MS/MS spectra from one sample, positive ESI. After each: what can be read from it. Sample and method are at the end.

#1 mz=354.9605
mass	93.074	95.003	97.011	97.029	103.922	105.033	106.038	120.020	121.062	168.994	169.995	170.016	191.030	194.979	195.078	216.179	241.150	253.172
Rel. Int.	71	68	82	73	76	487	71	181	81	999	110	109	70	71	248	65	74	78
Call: By mass alone: 97.029 C5H5O2+. Candidate ion formulas, none certain: C10H8KN2O8S+ 0.15. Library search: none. Elutes at 316 s.

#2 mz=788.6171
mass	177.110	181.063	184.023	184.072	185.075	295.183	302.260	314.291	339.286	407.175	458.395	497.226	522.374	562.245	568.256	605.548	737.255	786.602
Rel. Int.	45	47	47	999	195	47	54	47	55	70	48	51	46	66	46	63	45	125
ion	-	C13H9O+	C7H6NO5+	-	-	-	-	-	C21H39O3+	-	-	-	-	-	-	C39H73O4+	-	-
Call: Tentatively the lipid PC 36:1 (C44H86NO8P, [M+H]+). Elutes at 400 s.

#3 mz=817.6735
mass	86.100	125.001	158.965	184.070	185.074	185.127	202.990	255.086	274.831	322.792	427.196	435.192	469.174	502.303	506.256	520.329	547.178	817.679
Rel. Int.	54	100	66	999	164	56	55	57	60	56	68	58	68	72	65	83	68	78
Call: Ion formula probably C46H94N2O7P+. Elutes at 387 s.

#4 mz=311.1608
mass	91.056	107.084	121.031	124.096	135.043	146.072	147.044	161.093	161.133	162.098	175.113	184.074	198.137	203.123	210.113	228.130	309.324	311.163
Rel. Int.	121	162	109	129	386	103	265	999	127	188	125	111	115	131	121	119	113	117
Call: Ion formula probably C20H23O3+. Some main peaks are unassigned, so the spectrum may be mixed. Elutes at 483 s.

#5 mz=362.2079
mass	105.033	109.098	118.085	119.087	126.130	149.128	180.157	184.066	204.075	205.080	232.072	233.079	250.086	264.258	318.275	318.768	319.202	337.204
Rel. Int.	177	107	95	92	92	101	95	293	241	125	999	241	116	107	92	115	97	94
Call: Ion formula probably C24H28NO2+. Some main peaks are unassigned, so the spectrum may be mixed. Elutes at 490 s.

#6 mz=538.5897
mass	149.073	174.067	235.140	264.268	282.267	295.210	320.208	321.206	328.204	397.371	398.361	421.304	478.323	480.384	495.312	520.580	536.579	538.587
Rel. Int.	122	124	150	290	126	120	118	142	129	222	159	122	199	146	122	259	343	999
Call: Ion formula probably C36H76NO+. Some main peaks are unassigned, so the spectrum may be mixed. Elutes at 491 s.

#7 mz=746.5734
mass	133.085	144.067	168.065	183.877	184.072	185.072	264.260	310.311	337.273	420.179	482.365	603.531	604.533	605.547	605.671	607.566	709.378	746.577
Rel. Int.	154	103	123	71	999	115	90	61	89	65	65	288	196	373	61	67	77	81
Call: By mass alone: 168.065 C8H10NO3+. No confident formula. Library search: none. Elutes at 443 s.

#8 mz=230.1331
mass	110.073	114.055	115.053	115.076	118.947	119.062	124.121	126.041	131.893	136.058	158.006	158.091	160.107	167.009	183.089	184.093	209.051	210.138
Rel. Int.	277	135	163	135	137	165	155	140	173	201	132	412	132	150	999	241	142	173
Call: No confident formula. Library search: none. Elutes at 172 s.

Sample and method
Species: Homo sapiens
Instrument: maXis
Sample: clinical group: cystic fibrosis; material: cystic fibrosis sputum; treatment: culture in medium at set pH; dose: pH 7.5
Data set: WinCF pH Experiment Dec 2015
